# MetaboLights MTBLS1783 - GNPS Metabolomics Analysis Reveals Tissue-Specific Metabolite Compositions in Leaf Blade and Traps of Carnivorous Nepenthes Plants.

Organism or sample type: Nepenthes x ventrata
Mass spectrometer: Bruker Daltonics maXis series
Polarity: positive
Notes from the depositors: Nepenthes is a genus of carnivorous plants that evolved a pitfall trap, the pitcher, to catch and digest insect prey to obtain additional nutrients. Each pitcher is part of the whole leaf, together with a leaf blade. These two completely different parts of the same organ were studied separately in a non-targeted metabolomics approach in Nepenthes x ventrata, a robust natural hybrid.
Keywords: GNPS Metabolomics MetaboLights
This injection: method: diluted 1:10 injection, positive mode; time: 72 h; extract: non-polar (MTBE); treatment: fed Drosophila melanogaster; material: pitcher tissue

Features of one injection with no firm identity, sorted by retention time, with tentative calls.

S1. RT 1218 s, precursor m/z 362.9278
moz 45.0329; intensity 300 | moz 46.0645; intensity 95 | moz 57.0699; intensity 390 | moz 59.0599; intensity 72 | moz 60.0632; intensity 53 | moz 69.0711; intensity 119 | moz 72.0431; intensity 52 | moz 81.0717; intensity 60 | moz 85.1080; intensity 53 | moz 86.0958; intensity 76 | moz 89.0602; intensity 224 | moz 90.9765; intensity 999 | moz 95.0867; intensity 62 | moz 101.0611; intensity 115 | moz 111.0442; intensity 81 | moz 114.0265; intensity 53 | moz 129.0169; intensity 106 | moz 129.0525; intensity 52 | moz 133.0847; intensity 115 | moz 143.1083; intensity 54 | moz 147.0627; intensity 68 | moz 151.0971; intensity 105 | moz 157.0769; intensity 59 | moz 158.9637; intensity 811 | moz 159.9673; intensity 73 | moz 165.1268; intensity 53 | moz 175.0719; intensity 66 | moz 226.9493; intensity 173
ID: By mass alone: 89.0602 C4H9O2+, 86.0958 C5H12N+, 72.0431 C3H6NO+, 59.0599 C2H7N2+, 57.0699 C4H9+, 46.0645 C2H8N+, 45.0329 C2H5O+. No formula scored well. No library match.

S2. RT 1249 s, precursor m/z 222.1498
moz 45.0335; intensity 101; assignment C2H5O+ | moz 55.0553; intensity 97; assignment C4H7+ | moz 58.0648; intensity 71; assignment C3H8N+ | moz 59.0488; intensity 75; assignment C3H7O+ | moz 59.0610; intensity 83 | moz 77.0382; intensity 59; assignment C6H5+ | moz 91.0540; intensity 999; assignment C7H7+ | moz 92.0583; intensity 99 | moz 93.0714; intensity 69 | moz 95.0844; intensity 69; assignment C7H11+ | moz 107.0866; intensity 44 | moz 118.0626; intensity 65 | moz 121.0159; intensity 47 | moz 123.0781; intensity 77 | moz 129.1032; intensity 202 | moz 131.0894; intensity 105 | moz 146.0988; intensity 71 | moz 149.0242; intensity 73 | moz 159.1187; intensity 101 | moz 163.0757; intensity 77; assignment C10H11O2+ (C3H9N lost) | moz 164.1066; intensity 146; assignment C10H14NO+ (C3H6O lost) | moz 165.1225; intensity 55
ID: Composition C13H20NO2+; not identified further. A better scan would help confirm this.

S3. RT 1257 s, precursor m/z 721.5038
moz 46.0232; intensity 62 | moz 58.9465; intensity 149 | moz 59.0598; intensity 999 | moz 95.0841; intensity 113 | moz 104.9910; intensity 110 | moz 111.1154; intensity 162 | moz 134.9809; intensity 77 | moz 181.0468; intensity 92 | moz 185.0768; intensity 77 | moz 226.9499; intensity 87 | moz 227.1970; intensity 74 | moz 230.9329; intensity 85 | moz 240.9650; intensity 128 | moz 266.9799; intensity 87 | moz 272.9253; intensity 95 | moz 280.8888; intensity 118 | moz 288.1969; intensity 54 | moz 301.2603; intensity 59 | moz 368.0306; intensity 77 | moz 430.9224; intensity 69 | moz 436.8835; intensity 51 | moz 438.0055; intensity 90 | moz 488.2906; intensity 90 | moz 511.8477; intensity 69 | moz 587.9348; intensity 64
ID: By mass alone: 111.1154 C8H15+, 59.0598 C2H7N2+. No formula scored well. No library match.

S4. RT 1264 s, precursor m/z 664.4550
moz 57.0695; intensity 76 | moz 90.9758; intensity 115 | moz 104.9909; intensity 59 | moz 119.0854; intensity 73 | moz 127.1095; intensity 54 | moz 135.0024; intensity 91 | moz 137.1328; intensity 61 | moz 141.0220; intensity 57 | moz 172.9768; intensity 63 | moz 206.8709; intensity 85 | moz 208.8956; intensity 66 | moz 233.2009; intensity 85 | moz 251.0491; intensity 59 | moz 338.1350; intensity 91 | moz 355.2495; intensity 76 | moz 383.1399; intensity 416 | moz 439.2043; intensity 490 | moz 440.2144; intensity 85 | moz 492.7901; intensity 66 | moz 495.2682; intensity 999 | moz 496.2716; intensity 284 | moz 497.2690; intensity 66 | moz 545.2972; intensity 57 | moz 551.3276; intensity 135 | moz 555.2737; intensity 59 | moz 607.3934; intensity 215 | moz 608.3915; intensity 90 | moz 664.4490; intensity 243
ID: C42H64O4P+; most likely C42H63O4P as [M+H]+. No structure assigned. The selected precursor is its M+1 isotope peak.

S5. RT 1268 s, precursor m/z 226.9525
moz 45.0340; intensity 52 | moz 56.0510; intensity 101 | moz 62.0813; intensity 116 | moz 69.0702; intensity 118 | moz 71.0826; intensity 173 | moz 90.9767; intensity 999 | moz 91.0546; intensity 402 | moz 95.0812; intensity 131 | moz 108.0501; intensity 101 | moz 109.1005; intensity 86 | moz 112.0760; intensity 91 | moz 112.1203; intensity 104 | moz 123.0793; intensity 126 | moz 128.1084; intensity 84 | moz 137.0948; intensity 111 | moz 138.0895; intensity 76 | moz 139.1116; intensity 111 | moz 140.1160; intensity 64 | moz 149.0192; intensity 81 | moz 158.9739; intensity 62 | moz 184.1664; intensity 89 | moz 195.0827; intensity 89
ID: No formula scored well. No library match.

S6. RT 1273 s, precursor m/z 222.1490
moz 45.0334; intensity 112; assignment C2H5O+ | moz 56.0485; intensity 48; assignment C3H6N+ | moz 63.0008; intensity 83 | moz 65.0394; intensity 55; assignment C5H5+ | moz 67.0542; intensity 51; assignment C5H7+ | moz 73.0305; intensity 41 | moz 80.9465; intensity 43 | moz 82.9456; intensity 45 | moz 91.0536; intensity 999; assignment C7H7+ | moz 91.0750; intensity 75; assignment C4H11O2+ | moz 92.0574; intensity 125 | moz 96.0890; intensity 42 | moz 107.0868; intensity 44 | moz 117.0875; intensity 42 | moz 119.0856; intensity 38 | moz 124.0820; intensity 45 | moz 129.0995; intensity 74 | moz 129.1147; intensity 46 | moz 130.0377; intensity 38 | moz 131.0709; intensity 45 | moz 131.0902; intensity 43 | moz 148.0387; intensity 61 | moz 149.0251; intensity 47 | moz 164.0751; intensity 41 | moz 204.1417; intensity 43 | moz 206.0856; intensity 43 | moz 207.0336; intensity 38 | moz 207.0991; intensity 40
ID: Best ion formula, uncertain: C13H20NO2+.

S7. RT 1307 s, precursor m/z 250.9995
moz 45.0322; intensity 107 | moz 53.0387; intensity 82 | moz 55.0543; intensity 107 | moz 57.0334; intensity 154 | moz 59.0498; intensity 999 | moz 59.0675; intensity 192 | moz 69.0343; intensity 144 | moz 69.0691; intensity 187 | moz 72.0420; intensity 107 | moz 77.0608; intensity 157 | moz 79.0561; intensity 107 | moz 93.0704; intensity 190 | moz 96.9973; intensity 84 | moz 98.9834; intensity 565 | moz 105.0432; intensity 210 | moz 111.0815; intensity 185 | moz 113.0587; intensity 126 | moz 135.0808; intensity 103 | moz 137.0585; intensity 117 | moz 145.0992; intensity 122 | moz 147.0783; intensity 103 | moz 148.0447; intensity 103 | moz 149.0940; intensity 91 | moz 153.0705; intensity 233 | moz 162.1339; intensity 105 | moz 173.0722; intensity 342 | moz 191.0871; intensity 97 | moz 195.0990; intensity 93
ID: By mass alone: 69.0343 C4H5O+, 45.0322 C2H5O+. No formula scored well. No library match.

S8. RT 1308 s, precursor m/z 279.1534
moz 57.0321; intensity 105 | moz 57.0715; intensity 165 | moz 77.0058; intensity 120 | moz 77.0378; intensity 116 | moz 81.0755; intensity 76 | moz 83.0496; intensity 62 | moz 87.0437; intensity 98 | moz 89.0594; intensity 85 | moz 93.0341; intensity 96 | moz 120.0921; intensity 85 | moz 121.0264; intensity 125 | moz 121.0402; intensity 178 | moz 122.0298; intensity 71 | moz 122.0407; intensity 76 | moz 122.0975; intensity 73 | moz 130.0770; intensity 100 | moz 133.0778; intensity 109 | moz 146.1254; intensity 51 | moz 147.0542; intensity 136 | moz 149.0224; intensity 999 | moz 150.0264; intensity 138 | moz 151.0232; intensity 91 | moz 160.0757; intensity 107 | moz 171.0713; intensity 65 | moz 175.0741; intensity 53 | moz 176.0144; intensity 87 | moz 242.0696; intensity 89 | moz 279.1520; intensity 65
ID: By mass alone: 93.0341 C6H5O+, 89.0594 C4H9O2+, 87.0437 C4H7O2+, 83.0496 C5H7O+, 57.0321 C3H5O+. No formula scored well. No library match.

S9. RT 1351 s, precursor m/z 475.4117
moz 77.0372; intensity 104; assignment C6H5+ | moz 99.0403; intensity 101 | moz 100.1118; intensity 96 | moz 106.0648; intensity 86 | moz 107.0487; intensity 207; assignment C7H7O+ | moz 108.0520; intensity 94 | moz 121.0110; intensity 106 | moz 127.0732; intensity 67 | moz 132.0902; intensity 126 | moz 134.0987; intensity 74 | moz 135.1155; intensity 86; assignment C10H15+ | moz 139.0768; intensity 74 | moz 141.1637; intensity 116; assignment C10H21+ | moz 149.0205; intensity 49 | moz 149.0585; intensity 999; assignment C9H9O2+ | moz 151.0748; intensity 76; assignment C9H11O2+ | moz 151.1484; intensity 81; assignment C11H19+ | moz 156.1039; intensity 81 | moz 163.1113; intensity 192; assignment C11H15O+ | moz 164.1189; intensity 67 | moz 167.0717; intensity 385 | moz 221.0446; intensity 64 | moz 253.0575; intensity 106 | moz 275.1975; intensity 86 | moz 312.8366; intensity 84 | moz 337.0219; intensity 86 | moz 459.2749; intensity 81
ID: C31H55O3+; most likely C31H54O3 as [M+H]+. No structure assigned. Class: Fatty Acyls.
Chance of each structure for C31H54O3 [M+H]+: tetradecyl 3-(3,5-ditert-butyl-4-hydroxyphenyl)propanoate, CCCCCCCCCCCCCCOC(=O)CCc1cc(C(C)(C)C)c(O)c(C(C)(C)C)c1 (31%); octadecyl 3-(3-tert-butyl-4-hydroxyphenyl)propanoate, CCCCCCCCCCCCCCCCCCOC(=O)CCc1ccc(O)c(C(C)(C)C)c1 (24%); CC(C)CCCCCCCCCCCOC(=O)CCc1cc(C(C)(C)C)c(O)c(C(C)(C)C)c1 (8%); octadecyl 3-(2-tert-butyl-4-hydroxyphenyl)propanoate, CCCCCCCCCCCCCCCCCCOC(=O)CCc1ccc(O)cc1C(C)(C)C (3%); none of these (34%)

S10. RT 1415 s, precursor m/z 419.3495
moz 57.0694; intensity 119; assignment C4H9+ | moz 59.0600; intensity 48 | moz 71.0852; intensity 104; assignment C5H11+ | moz 74.0631; intensity 34 | moz 86.0939; intensity 50 | moz 90.9767; intensity 45 | moz 91.0551; intensity 39 | moz 95.0844; intensity 48; assignment C7H11+ | moz 106.9231; intensity 26 | moz 107.0489; intensity 999; assignment C7H7O+ | moz 121.0650; intensity 90; assignment C8H9O+ | moz 128.1501; intensity 37 | moz 144.0885; intensity 65 | moz 149.0243; intensity 314 | moz 149.0606; intensity 107 | moz 150.0604; intensity 43 | moz 158.9647; intensity 42 | moz 167.0352; intensity 43 | moz 167.0709; intensity 44; assignment C9H11O3+ | moz 167.1779; intensity 37 | moz 184.9761; intensity 42 | moz 192.0726; intensity 38 | moz 263.0909; intensity 45 | moz 275.0814; intensity 40 | moz 282.9760; intensity 59 | moz 290.1293; intensity 48 | moz 321.1464; intensity 27 | moz 351.0848; intensity 58
ID: C27H47O3+; most likely C27H46O3 as [M+H]+. No structure assigned. A better scan would help confirm this.
Chance of each structure for C27H46O3 [M+H]+: octadecyl 3-(4-hydroxyphenyl)propanoate, CCCCCCCCCCCCCCCCCCOC(=O)CCc1ccc(O)cc1 (29%); none of these (71%)

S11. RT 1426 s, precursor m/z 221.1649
moz 45.0332; intensity 43; assignment C2H5O+ | moz 65.0434; intensity 29 | moz 75.0442; intensity 38 | moz 80.0573; intensity 23 | moz 84.0803; intensity 33 | moz 86.0964; intensity 64; assignment C5H12N+ | moz 90.9072; intensity 44 | moz 91.0540; intensity 999; assignment C7H7+ | moz 91.1051; intensity 34 | moz 92.0574; intensity 102 | moz 93.0573; intensity 52 | moz 101.0596; intensity 34 | moz 105.0677; intensity 29 | moz 120.0779; intensity 38 | moz 122.0607; intensity 49; assignment C7H8NO+ (C6H13N lost) | moz 123.0804; intensity 43; assignment C8H11O+ (C5H10N2 lost) | moz 127.0750; intensity 24 | moz 129.1026; intensity 96; assignment C6H13N2O+ (C7H8 lost) | moz 130.0657; intensity 42 | moz 130.0862; intensity 120 | moz 135.1031; intensity 40 | moz 147.0962; intensity 22 | moz 148.1099; intensity 39 | moz 163.1309; intensity 34 | moz 191.0009; intensity 41 | moz 191.1254; intensity 38 | moz 204.1387; intensity 21
ID: Best ion formula, uncertain: C13H21N2O+.

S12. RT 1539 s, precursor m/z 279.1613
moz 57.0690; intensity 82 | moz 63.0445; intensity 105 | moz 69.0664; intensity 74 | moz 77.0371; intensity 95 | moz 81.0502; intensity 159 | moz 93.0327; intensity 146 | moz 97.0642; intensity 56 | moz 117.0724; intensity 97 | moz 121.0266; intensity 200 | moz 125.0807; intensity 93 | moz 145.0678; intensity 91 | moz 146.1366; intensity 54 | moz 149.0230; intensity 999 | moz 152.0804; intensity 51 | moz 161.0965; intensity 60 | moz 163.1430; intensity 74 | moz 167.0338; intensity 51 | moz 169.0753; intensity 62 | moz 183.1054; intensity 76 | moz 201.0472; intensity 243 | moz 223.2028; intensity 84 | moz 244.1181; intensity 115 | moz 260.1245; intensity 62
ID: By mass alone: 63.0445 C2H7O2+, 57.0690 C4H9+. Tentative formulas, best first: C13H27O4S+, score 0.14. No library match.

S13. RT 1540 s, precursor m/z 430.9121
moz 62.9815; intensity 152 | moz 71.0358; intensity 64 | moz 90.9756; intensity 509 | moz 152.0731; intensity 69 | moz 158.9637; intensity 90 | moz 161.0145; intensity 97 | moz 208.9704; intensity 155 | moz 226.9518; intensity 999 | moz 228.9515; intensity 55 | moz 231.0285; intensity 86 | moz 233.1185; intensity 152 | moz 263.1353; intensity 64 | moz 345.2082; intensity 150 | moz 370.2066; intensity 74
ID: Reads as inorganic or metal-containing ion.

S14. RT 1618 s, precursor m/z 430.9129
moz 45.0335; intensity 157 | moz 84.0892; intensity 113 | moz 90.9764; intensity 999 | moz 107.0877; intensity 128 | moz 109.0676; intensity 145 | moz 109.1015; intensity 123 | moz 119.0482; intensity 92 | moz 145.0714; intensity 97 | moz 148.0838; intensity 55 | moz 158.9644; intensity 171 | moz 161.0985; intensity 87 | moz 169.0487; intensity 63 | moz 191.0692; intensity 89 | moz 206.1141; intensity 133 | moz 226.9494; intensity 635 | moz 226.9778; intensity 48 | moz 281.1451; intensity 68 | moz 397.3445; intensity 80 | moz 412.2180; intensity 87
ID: By mass alone: 109.1015 C8H13+, 45.0335 C2H5O+. No formula scored well. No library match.

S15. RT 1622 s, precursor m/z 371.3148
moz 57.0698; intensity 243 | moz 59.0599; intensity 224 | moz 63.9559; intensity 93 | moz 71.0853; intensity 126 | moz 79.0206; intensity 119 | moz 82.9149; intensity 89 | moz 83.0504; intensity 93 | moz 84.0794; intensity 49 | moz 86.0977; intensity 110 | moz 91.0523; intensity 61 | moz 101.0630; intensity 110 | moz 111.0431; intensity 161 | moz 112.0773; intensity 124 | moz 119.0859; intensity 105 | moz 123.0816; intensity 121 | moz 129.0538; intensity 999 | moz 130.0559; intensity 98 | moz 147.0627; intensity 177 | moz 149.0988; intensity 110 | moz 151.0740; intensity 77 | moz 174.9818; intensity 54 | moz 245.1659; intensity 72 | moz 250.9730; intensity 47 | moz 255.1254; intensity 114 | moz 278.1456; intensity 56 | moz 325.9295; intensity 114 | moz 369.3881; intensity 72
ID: By mass alone: 119.0859 C9H11+, 71.0853 C5H11+, 59.0599 C2H7N2+, 57.0698 C4H9+. No formula scored well. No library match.

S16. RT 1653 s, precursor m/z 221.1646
moz 56.0494; intensity 23 | moz 65.0383; intensity 27 | moz 84.0805; intensity 22 | moz 91.0539; intensity 999; assignment C7H7+ | moz 92.0568; intensity 105 | moz 129.1024; intensity 104; assignment C6H13N2O+ (C7H8 lost) | moz 130.0857; intensity 43
ID: Best ion formula, uncertain: C13H21N2O+.

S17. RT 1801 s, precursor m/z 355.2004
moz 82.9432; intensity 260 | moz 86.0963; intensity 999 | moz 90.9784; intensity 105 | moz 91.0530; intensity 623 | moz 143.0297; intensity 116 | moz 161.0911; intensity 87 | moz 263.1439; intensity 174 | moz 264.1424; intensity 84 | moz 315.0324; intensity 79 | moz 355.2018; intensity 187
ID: By mass alone: 161.0911 C6H13N2O3+, 86.0963 C5H12N+. No formula scored well. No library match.
